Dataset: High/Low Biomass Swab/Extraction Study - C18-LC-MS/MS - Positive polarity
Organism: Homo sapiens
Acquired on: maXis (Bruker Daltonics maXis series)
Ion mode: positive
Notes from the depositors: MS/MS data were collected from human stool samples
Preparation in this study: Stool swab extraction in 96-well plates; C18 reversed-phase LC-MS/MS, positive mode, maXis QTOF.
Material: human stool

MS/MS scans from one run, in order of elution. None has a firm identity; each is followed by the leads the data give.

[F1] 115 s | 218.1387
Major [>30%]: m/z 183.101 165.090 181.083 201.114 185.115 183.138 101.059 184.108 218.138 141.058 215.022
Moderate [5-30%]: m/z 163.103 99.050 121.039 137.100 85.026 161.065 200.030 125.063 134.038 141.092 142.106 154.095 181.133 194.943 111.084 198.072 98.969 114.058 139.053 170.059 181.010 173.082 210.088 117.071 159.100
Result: Tentative composition C10H20NO4+. Much of the strong signal is not assigned to this ion.

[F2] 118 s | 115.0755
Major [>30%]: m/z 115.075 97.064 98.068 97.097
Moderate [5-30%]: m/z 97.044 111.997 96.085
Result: Likely formula C6H10O2 ([M+H]+, ion C6H11O2+).

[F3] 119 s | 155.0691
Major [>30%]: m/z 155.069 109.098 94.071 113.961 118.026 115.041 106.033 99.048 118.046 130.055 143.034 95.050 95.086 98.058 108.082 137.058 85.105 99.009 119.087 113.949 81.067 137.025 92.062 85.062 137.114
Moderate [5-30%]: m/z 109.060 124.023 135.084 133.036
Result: Tentative composition C8H11O3+. This scan alone may not settle the call. Much of the strong signal is not assigned to this ion.
